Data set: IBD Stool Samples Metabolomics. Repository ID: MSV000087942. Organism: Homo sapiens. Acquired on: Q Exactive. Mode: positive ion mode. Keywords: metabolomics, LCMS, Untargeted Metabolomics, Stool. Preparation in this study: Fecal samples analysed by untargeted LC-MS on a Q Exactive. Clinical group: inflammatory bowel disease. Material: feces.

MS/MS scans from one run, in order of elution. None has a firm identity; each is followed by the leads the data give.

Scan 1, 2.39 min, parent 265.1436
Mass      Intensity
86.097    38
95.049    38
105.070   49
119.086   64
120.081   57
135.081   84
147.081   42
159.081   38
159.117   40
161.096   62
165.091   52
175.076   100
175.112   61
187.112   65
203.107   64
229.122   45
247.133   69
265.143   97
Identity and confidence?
Losses from the precursor: H2O to 247.133, 2 H2O to 229.122, C6H10O4 to 119.086. Low-mass fragments fit 159.117 C12H15+, 135.081 C9H11O+, 120.081 C8H10N+, 119.086 C9H11+, 105.070 C8H9+, 95.049 C6H7O+, 86.097 C5H12N+. Commonly read as 120.081 (phenylalanine immonium), 86.097 (leucine or isoleucine immonium), though other structures fit.

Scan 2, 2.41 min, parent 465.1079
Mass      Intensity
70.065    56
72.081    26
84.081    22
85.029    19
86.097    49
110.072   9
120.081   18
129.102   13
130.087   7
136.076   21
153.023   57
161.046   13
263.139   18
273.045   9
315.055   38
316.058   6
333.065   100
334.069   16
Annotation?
Losses from the precursor: C5H8O4 to 333.065. Tentative formulas, best first: C19H21N4O8S+, score 0.65. If right, neutral C19H20N4O8S, [M+H]+. Under C19H21N4O8S+: assigned ions: 273.045 C12H9N4O2S+, 161.046 C7H5N4O+, 153.023 C5H5N4S+, 136.076 C8H10NO+, 130.087 C6H12NO2+, 129.102 C6H13N2O+, 120.081 C8H10N+, 110.072 C5H8N3+, 86.097 C5H12N+, 85.029 C4H5O2+, 84.081 C5H10N+, 72.081 C4H10N+, 70.065 C4H8N+.

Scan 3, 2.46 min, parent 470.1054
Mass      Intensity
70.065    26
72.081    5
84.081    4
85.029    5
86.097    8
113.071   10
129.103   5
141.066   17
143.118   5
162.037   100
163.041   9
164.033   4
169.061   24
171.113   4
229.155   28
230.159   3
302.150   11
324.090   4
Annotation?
Tentative formulas, best first: C19H24N3O7S2+, score 0.51. If right, neutral C19H23N3O7S2, [M+H]+. Under C19H24N3O7S2+: fragments: 324.090 C15H18NO5S+, 302.150 C16H20N3O3+, 171.113 C8H15N2O2+, 169.061 C7H9N2O3+, 162.037 C9H8NS+, 143.118 C7H15N2O+, 141.066 C6H9N2O2+, 129.103 C6H13N2O+, 113.071 C5H9N2O+, 86.097 C5H12N+, 85.029 C4H5O2+, 72.081 C4H10N+, 70.065 C4H8N+.

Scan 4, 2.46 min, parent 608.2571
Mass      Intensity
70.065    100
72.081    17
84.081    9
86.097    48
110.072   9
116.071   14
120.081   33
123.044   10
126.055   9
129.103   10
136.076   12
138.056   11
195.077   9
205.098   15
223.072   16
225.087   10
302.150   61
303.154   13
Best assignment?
Low-mass fragments fit 138.056 C7H8NO2+, 136.076 C8H10NO+, 129.103 C6H13N2O+, 126.055 C6H8NO2+, 123.044 C7H7O2+, 120.081 C8H10N+, 116.071 C5H10NO2+, 110.072 C5H8N3+, 86.097 C5H12N+, 84.081 C5H10N+, 72.081 C4H10N+, 70.065 C4H8N+. Commonly read as 120.081 (phenylalanine immonium), 86.097 (leucine or isoleucine immonium), 70.065 (proline immonium), though other structures fit. Tentative formulas, best first: C27H38N5O11+, score 0.14.

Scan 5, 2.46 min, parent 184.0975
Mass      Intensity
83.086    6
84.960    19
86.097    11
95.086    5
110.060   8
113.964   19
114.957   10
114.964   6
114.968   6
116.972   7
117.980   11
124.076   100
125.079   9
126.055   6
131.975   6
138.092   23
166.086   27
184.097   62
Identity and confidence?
C9H14NO3+; most likely C9H13NO3 as [M+H]+. No structure assigned.
Candidates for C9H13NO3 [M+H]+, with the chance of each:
  0.07 CC1(C)OC(=O)C2C(=O)NCCC21
  0.04 O=C(O)CC12CCCN1C(=O)CC2 (in silico)
  0.89 none of these
Peak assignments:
  83.086 C6H11+
  86.097 C5H12N+ (loss of C4H2O3)
  95.086 C7H11+ (loss of C2H3NO3)
  110.060 C6H8NO+ (loss of C3H6O2)
  124.076 C7H10NO+ (loss of C2H4O2)
  126.055 C6H8NO2+ (loss of C3H6O)
  138.092 C8H12NO+ (loss of CH2O2)
  166.086 C9H12NO2+ (loss of H2O)
  184.097 C9H14NO3+ precursor

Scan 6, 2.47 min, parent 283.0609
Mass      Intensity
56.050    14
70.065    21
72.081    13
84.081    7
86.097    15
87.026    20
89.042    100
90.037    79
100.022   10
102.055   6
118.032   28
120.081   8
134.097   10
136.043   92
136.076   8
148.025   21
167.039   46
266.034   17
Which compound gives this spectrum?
Losses from the precursor: NH3 to 266.034. Low-mass fragments fit 136.076 C8H10NO+, 134.097 C9H12N+, 120.081 C8H10N+, 102.055 C4H8NO2+, 86.097 C5H12N+, 84.081 C5H10N+, 72.081 C4H10N+, 70.065 C4H8N+, 56.050 C3H6N+. Commonly read as 86.097 (leucine or isoleucine immonium), 70.065 (proline immonium), though other structures fit.

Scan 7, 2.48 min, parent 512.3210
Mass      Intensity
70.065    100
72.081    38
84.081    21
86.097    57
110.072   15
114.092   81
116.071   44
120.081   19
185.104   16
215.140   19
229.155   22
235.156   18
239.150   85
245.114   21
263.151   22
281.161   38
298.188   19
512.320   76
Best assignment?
C23H42N7O6+; most likely C23H41N7O6 as [M+H]+. No structure assigned. Likely class: Carboxylic acids and derivatives.
Peak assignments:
  70.065 C4H8N+
  72.081 C4H10N+
  84.081 C5H10N+
  86.097 C5H12N+
  110.072 C5H8N3+
  114.092 C6H12NO+
  116.071 C5H10NO2+
  120.081 C8H10N+
  185.104 C7H13N4O2+
  215.140 C10H19N2O3+
  229.155 C11H21N2O3+
  235.156 C12H19N4O+
  239.150 C11H19N4O2+
  263.151 C13H19N4O2+
  281.161 C13H21N4O3+
  298.188 C13H24N5O3+
  512.320 C23H42N7O6+ precursor

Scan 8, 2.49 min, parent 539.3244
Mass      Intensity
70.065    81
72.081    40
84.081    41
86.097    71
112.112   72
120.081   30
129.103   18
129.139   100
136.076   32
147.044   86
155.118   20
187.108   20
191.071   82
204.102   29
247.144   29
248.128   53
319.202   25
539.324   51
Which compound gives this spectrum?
C30H43N4O5+; most likely C30H42N4O5 as [M+H]+. No structure assigned.
Candidates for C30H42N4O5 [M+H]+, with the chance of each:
  0.11 COc1ccc(C=CC(=O)N2CCCCNCCCNC(c3ccc(O)cc3)CC(=O)NCCC2)cc1OC (in silico)
  0.89 none of these
Peak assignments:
  70.065 C4H8N+
  72.081 C4H10N+
  84.081 C5H10N+
  86.097 C5H12N+
  112.112 C7H14N+
  120.081 C8H10N+
  129.103 C6H13N2O+
  129.139 C7H17N2+
  136.076 C8H10NO+
  147.044 C9H7O2+
  155.118 C8H15N2O+
  187.108 C8H15N2O3+
  191.071 C11H11O3+
  204.102 C12H14NO2+
  247.144 C14H19N2O2+
  248.128 C14H18NO3+
  319.202 C18H27N2O3+
  539.324 C30H43N4O5+ precursor

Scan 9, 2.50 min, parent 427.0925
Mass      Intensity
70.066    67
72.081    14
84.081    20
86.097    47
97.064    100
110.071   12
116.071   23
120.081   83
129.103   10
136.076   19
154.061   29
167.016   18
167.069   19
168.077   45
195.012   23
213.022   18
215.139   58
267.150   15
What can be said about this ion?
Low-mass fragments fit 168.077 C7H10N3O2+, 154.061 C6H8N3O2+, 136.076 C8H10NO+, 129.103 C6H13N2O+, 120.081 C8H10N+, 116.071 C5H10NO2+, 110.071 C5H8N3+, 86.097 C5H12N+, 84.081 C5H10N+, 72.081 C4H10N+, 70.066 C4H8N+. Commonly read as 136.076 (tyrosine immonium), 120.081 (phenylalanine immonium), 84.081 (lysine or pipecolate immonium), though other structures fit. Tentative formulas, best first: C16H19N4O8S+, score 0.37.

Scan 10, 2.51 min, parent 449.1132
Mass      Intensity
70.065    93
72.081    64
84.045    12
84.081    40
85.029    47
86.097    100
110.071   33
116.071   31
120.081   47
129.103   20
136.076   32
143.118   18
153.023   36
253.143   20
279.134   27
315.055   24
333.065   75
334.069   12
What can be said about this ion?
Tentative formulas, best first: C19H21N4O7S+, score 0.66. If right, neutral C19H20N4O7S, [M+H]+. Under C19H21N4O7S+: fragment formulas: 333.065 C14H13N4O4S+, 153.023 C5H5N4S+, 143.118 C7H15N2O+, 136.076 C8H10NO+, 129.103 C6H13N2O+, 120.081 C8H10N+, 116.071 C5H10NO2+, 110.071 C5H8N3+, 86.097 C5H12N+, 85.029 C4H5O2+, 84.081 C5H10N+, 84.045 C4H6NO+, 72.081 C4H10N+, 70.065 C4H8N+.

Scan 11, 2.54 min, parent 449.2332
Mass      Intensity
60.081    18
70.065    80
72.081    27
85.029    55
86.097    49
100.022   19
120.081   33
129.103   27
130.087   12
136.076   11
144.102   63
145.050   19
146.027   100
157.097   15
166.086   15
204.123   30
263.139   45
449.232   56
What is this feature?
Low-mass fragments fit 157.097 C7H13N2O2+, 145.050 C6H9O4+, 144.102 C7H14NO2+, 136.076 C8H10NO+, 130.087 C6H12NO2+, 129.103 C6H13N2O+, 120.081 C8H10N+, 86.097 C5H12N+, 85.029 C4H5O2+, 72.081 C4H10N+, 70.065 C4H8N+, 60.081 C3H10N+. Commonly read as 120.081 (phenylalanine immonium), 86.097 (leucine or isoleucine immonium), 85.029 (the acylcarnitine marker), though other structures fit.

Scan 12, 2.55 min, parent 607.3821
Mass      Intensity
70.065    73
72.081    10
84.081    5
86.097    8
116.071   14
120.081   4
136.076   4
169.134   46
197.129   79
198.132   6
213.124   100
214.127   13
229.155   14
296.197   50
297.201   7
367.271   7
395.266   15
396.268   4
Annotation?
[M+H]+ of C30H50N6O7; a weak lead is CC(C)C(NC(=O)C1CCCN1)C(=O)NC(C(=O)NC(C(=O)N1CCCC1C(=O)N1CCCC1C(=O)O)C(C)C)C(C)C or something close to it. Likely class: Polypeptides.
Candidates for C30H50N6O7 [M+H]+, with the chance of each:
  0.60 CC(C)C(NC(=O)C1CCCN1)C(=O)NC(C(=O)NC(C(=O)N1CCCC1C(=O)N1CCCC1C(=O)O)C(C)C)C(C)C
  0.40 none of these
Peak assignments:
  70.065 C4H8N+
  72.081 C4H10N+
  84.081 C5H10N+
  86.097 C5H12N+
  116.071 C5H10NO2+
  120.081 C8H10N+
  136.076 C8H10NO+
  169.134 C9H17N2O+
  197.129 C10H17N2O2+
  213.124 C10H17N2O3+
  229.155 C11H21N2O3+
  296.197 C15H26N3O3+
  395.266 C20H35N4O4+

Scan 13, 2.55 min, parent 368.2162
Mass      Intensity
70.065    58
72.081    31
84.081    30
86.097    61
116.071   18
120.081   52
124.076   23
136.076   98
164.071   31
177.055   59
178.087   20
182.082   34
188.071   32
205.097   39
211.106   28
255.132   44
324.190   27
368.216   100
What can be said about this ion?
C16H31N3NaO5+; most likely C16H31N3O5 as [M+Na]+. No structure assigned. Another ion of the same compound would help confirm this.
Peak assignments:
  70.065 C4H8N+
  72.081 C4H10N+
  84.081 C5H10N+
  86.097 C5H12N+
  116.071 C5H10NO2+
  120.081 C8H10N+
  124.076 C7H10NO+
  136.076 C8H10NO+
  164.071 C9H10NO2+
  177.055 C10H9O3+
  178.087 C10H12NO2+
  182.082 C9H12NO3+
  188.071 C11H10NO2+
  211.106 C8H16N2NaO3+
  255.132 C10H20N2NaO4+
  324.190 C14H27N3NaO4+ (loss of C2H4O)
  368.216 C16H31N3NaO5+ precursor

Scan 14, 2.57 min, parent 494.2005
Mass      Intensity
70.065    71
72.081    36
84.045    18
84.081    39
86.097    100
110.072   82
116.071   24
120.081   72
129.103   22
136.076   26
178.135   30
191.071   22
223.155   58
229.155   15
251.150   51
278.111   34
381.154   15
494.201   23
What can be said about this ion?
C23H29N5NaO6+; most likely C23H29N5O6 as [M+Na]+. No structure assigned. Another ion of the same compound would help confirm this.
Peak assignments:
  70.065 C4H8N+
  72.081 C4H10N+
  84.045 C4H6NO+
  84.081 C5H10N+
  86.097 C5H12N+
  110.072 C5H8N3+
  116.071 C5H10NO2+
  120.081 C8H10N+
  129.103 C6H13N2O+
  136.076 C8H10NO+
  178.135 C10H16N3+
  191.071 C11H11O3+
  223.155 C11H19N4O+
  229.155 C11H21N2O3+
  381.154 C18H22N4NaO4+
  494.201 C23H29N5NaO6+ precursor

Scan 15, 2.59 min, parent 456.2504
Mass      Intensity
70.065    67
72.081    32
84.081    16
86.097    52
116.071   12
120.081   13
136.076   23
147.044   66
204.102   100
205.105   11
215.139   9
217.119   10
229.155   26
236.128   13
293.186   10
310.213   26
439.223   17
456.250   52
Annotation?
Tentative composition C25H34N3O5+. This scan alone may not settle the call.
Peak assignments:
  70.065 C4H8N+
  72.081 C4H10N+
  84.081 C5H10N+
  86.097 C5H12N+
  116.071 C5H10NO2+
  120.081 C8H10N+
  136.076 C8H10NO+
  147.044 C9H7O2+
  204.102 C12H14NO2+
  215.139 C10H19N2O3+
  217.119 C9H17N2O4+
  229.155 C11H21N2O3+
  236.128 C13H18NO3+
  293.186 C16H25N2O3+
  310.213 C16H28N3O3+
  439.223 C25H31N2O5+ (loss of NH3)
  456.250 C25H34N3O5+ precursor

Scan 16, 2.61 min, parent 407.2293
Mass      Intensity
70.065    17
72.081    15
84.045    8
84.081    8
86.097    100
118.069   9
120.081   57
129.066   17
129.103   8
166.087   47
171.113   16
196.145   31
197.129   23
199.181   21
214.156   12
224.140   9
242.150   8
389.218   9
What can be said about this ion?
[M+H]+ of C20H30N4O5; a weak lead is Gln-Ile-Phe, CCC(C)C(NC(=O)C(N)CCC(N)=O)C(=O)NC(Cc1ccccc1)C(=O)O or something close to it. Likely class: Polypeptides.
Candidates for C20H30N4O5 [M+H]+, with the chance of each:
  0.26 Gln-Ile-Phe, CCC(C)C(NC(=O)C(N)CCC(N)=O)C(=O)NC(Cc1ccccc1)C(=O)O
  0.08 Gln-Leu-Phe, CC(C)CC(NC(=O)C(N)CCC(N)=O)C(=O)NC(Cc1ccccc1)C(=O)O
  0.66 none of these
Peak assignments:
  70.065 C4H8N+
  72.081 C4H10N+
  84.045 C4H6NO+
  84.081 C5H10N+
  86.097 C5H12N+
  120.081 C8H10N+
  129.066 C5H9N2O2+
  129.103 C6H13N2O+
  166.087 C9H12NO2+
  171.113 C8H15N2O2+
  196.145 C10H18N3O+
  197.129 C10H17N2O2+
  199.181 C11H23N2O+
  214.156 C10H20N3O2+
  224.140 C11H18N3O2+
  242.150 C11H20N3O3+
  389.218 C20H29N4O4+ (loss of H2O)

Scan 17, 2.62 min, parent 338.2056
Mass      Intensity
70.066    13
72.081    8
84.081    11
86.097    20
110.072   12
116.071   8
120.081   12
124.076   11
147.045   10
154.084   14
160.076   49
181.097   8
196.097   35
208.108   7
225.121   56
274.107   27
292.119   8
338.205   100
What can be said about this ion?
C15H29N3NaO4+; most likely C15H29N3O4 as [M+Na]+. No structure assigned. This scan alone may not settle the call.
Peak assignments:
  70.066 C4H8N+
  72.081 C4H10N+
  84.081 C5H10N+
  86.097 C5H12N+
  110.072 C5H8N3+
  116.071 C5H10NO2+
  120.081 C8H10N+
  124.076 C7H10NO+
  147.045 C9H7O2+
  154.084 C6H13NNaO2+
  160.076 C10H10NO+
  181.097 C9H13N2O2+
  196.097 C10H14NO3+
  225.121 C9H18N2NaO3+
  338.205 C15H29N3NaO4+ precursor

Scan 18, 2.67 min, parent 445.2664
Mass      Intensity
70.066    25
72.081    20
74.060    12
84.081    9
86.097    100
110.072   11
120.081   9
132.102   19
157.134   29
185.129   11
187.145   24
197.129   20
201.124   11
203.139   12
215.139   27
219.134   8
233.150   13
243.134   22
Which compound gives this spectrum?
C20H37N4O7+; most likely C20H36N4O7 as [M+H]+. No structure assigned. This scan alone may not settle the call.
Peak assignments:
  70.066 C4H8N+
  72.081 C4H10N+
  74.060 C3H8NO+
  84.081 C5H10N+
  86.097 C5H12N+
  110.072 C5H8N3+
  120.081 C8H10N+
  132.102 C6H14NO2+
  157.134 C8H17N2O+
  185.129 C9H17N2O2+
  187.145 C9H19N2O2+
  197.129 C10H17N2O2+
  201.124 C9H17N2O3+
  203.139 C9H19N2O3+
  215.139 C10H19N2O3+
  219.134 C9H19N2O4+
  233.150 C10H21N2O4+
  243.134 C11H19N2O4+

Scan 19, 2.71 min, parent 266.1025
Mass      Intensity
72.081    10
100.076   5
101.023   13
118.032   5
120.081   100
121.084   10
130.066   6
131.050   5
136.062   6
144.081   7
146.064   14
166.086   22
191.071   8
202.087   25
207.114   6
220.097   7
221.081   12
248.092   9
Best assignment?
Tentatively N-succinyl-phenylalanine, O=C(O)CCC(=O)NC(Cc1ccccc1)C(=O)O (C13H15NO5, [M+H]+). Likely class: Carboxylic acids and derivatives.
Candidates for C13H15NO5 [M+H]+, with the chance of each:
  0.59 N-succinyl-phenylalanine, O=C(O)CCC(=O)NC(Cc1ccccc1)C(=O)O
  0.41 none of these
Peak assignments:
  72.081 C4H10N+
  100.076 C5H10NO+
  101.023 C4H5O3+
  120.081 C8H10N+
  130.066 C9H8N+
  131.050 C9H7O+
  144.081 C10H10N+
  166.086 C9H12NO2+
  191.071 C11H11O3+ (loss of C2H5NO2)
  202.087 C12H12NO2+ (loss of CH2O2 + H2O)
  220.097 C12H14NO3+ (loss of CH2O2)
  221.081 C12H13O4+ (loss of CH3NO)
  248.092 C13H14NO4+ (loss of H2O)

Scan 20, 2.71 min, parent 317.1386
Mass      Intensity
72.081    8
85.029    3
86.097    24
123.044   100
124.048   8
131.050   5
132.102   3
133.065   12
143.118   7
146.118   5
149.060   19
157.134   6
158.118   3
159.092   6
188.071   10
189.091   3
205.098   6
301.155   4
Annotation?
Low-mass fragments fit 159.092 C10H11N2+, 157.134 C8H17N2O+, 146.118 C7H16NO2+, 143.118 C7H15N2O+, 123.044 C7H7O2+, 86.097 C5H12N+, 72.081 C4H10N+. Commonly read as 86.097 (leucine or isoleucine immonium), though other structures fit.

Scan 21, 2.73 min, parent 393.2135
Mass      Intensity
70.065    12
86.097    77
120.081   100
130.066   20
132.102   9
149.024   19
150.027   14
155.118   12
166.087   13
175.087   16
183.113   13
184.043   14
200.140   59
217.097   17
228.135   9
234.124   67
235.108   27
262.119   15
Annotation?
[M+H]+ of C19H28N4O5; a weak lead is Asn-Phe-Leu, CC(C)CC(NC(=O)C(Cc1ccccc1)NC(=O)C(N)CC(N)=O)C(=O)O or something close to it. Likely class: Polypeptides.
Candidates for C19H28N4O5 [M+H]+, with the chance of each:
  0.32 Asn-Phe-Leu, CC(C)CC(NC(=O)C(Cc1ccccc1)NC(=O)C(N)CC(N)=O)C(=O)O
  0.09 Asn-Phe-Ile, CCC(C)C(NC(=O)C(Cc1ccccc1)NC(=O)C(N)CC(N)=O)C(=O)O
  0.59 none of these
Peak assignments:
  70.065 C4H8N+
  86.097 C5H12N+
  120.081 C8H10N+
  130.066 C9H8N+
  132.102 C6H14NO2+
  149.024 C8H5O3+
  155.118 C8H15N2O+
  166.087 C9H12NO2+
  175.087 C10H11N2O+
  183.113 C9H15N2O2+
  200.140 C9H18N3O2+
  217.097 C12H13N2O2+
  228.135 C10H18N3O3+
  234.124 C12H16N3O2+
  235.108 C12H15N2O3+
  262.119 C13H16N3O3+

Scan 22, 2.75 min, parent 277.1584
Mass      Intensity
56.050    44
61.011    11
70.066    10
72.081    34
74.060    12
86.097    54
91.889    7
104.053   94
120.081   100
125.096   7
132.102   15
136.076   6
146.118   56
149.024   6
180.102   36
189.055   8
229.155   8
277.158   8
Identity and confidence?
Tentative composition C12H25N2O3S+. The call may need more than this one scan.
Peak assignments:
  56.050 C3H6N+
  61.011 C2H5S+
  70.066 C4H8N+
  72.081 C4H10N+
  74.060 C3H8NO+
  86.097 C5H12N+
  104.053 C4H10NS+
  120.081 C8H10N+
  125.096 C8H13O+
  132.102 C6H14NO2+
  136.076 C8H10NO+
  146.118 C7H16NO2+
  180.102 C10H14NO2+ (loss of C2H11NOS)
  229.155 C11H21N2O3+ (loss of CH4S)
  277.158 C12H25N2O3S+ precursor

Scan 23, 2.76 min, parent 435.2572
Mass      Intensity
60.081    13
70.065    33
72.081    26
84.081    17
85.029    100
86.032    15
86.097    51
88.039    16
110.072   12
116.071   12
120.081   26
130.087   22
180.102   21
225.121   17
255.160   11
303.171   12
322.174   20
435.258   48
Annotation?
C20H36N4NaO5+; most likely C20H36N4O5 as [M+Na]+. No structure assigned. Likely class: Polypeptides. Another ion of the same compound would help confirm this.
Peak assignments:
  60.081 C3H10N+
  70.065 C4H8N+
  72.081 C4H10N+
  84.081 C5H10N+
  85.029 C4H5O2+
  86.097 C5H12N+
  88.039 C3H6NO2+
  110.072 C5H8N3+
  116.071 C5H10NO2+
  120.081 C8H10N+
  130.087 C6H12NO2+
  180.102 C10H14NO2+
  225.121 C9H18N2NaO3+
  255.160 C14H23O4+
  303.171 C17H23N2O3+
  322.174 C14H25N3NaO4+
  435.258 C20H36N4NaO5+ precursor

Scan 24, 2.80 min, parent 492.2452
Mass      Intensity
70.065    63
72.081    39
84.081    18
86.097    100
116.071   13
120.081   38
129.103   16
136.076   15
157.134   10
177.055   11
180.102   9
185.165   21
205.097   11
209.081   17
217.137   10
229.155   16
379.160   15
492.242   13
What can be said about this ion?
C23H34N5O7+; most likely C23H33N5O7 as [M+H]+. No structure assigned. This scan alone may not settle the call.
Candidates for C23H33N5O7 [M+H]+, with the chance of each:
  0.19 CC(C)C(NC(=O)C(N)CO)C(=O)NC(C(=O)NC(Cc1c[nH]c2ccccc12)C(=O)O)C(C)O (in silico)
  0.81 none of these
Peak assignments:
  70.065 C4H8N+
  72.081 C4H10N+
  84.081 C5H10N+
  86.097 C5H12N+
  116.071 C5H10NO2+
  120.081 C8H10N+
  129.103 C6H13N2O+
  136.076 C8H10NO+
  157.134 C8H17N2O+
  177.055 C10H9O3+
  180.102 C10H14NO2+
  185.165 C10H21N2O+
  205.097 C11H13N2O2+
  209.081 C11H13O4+
  229.155 C11H21N2O3+
  492.242 C23H34N5O7+ precursor

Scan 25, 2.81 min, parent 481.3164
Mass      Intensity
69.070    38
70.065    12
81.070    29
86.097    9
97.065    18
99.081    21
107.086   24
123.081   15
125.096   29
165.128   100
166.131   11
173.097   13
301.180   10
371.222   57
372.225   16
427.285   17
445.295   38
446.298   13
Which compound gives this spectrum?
Losses from the precursor: 2 H2O to 445.295, 3 H2O to 427.285. Low-mass fragments fit 165.128 C11H17O+, 125.096 C8H13O+, 123.081 C8H11O+, 107.086 C8H11+, 99.081 C6H11O+, 97.065 C6H9O+, 86.097 C5H12N+, 81.070 C6H9+, 70.065 C4H8N+, 69.070 C5H9+.
